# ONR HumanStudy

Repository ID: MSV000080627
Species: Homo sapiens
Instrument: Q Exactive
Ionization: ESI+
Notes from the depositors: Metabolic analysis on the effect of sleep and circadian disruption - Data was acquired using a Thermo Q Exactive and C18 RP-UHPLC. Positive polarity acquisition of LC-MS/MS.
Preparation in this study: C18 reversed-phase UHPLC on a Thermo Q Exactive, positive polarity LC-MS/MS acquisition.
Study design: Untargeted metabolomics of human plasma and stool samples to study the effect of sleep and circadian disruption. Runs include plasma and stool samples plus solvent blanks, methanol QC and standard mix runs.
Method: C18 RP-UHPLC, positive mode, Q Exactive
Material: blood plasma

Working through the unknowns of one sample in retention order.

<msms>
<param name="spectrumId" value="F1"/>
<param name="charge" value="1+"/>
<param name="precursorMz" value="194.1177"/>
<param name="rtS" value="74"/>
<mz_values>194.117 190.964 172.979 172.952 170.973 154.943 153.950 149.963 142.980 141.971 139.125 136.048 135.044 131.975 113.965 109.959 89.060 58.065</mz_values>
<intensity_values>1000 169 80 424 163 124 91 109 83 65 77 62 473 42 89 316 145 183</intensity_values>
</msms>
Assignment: Best ion formula, uncertain: C11H16NO2+.

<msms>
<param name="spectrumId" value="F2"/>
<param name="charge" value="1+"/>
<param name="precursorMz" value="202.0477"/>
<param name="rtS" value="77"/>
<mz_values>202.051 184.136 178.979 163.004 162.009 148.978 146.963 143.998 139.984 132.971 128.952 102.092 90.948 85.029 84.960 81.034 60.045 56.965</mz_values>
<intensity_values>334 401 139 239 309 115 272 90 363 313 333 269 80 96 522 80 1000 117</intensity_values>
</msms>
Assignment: The ion is C9H9NNaO3+. Another ion of the same compound would help confirm this. Much of the strong signal is not assigned to this ion.

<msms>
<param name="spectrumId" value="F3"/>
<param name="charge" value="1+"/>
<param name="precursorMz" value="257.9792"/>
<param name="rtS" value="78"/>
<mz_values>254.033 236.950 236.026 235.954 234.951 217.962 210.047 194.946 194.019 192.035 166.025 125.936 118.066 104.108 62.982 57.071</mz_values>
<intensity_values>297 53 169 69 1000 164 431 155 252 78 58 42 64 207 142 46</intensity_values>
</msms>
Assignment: No confident formula. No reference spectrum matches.

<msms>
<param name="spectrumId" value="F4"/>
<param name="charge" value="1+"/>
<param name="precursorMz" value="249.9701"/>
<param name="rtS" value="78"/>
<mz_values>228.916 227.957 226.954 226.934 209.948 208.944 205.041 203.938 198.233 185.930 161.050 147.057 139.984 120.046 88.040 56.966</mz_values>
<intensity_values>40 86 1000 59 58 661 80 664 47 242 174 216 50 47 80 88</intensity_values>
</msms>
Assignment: Likely inorganic or metal-containing ion.

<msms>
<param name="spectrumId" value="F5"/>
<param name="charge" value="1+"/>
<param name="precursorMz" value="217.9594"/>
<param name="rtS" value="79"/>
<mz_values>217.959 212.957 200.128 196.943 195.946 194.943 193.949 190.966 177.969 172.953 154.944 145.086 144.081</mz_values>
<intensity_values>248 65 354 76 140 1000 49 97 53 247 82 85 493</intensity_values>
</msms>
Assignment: Likely inorganic or metal-containing ion.

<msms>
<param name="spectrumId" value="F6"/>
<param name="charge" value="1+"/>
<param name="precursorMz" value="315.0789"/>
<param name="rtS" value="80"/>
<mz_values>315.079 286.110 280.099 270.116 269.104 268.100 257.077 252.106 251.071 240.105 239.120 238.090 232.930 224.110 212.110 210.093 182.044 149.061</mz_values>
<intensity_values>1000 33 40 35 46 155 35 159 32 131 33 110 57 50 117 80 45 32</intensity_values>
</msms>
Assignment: Best ion formula, uncertain: C10H16N2NaO8+. A better scan would help confirm this.

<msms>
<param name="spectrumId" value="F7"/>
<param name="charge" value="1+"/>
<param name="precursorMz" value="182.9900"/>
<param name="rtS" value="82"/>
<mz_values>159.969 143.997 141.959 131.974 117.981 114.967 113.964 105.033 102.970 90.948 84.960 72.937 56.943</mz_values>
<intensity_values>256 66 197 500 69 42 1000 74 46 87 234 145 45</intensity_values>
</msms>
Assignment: Likely inorganic or metal-containing ion.

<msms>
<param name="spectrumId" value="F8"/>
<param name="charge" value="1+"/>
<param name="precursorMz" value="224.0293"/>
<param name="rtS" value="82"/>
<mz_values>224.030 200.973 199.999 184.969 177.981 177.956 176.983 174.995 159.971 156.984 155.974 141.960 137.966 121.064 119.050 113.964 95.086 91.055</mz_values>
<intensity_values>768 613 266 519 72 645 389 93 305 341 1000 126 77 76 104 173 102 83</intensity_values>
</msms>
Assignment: Likely inorganic or metal-containing ion.
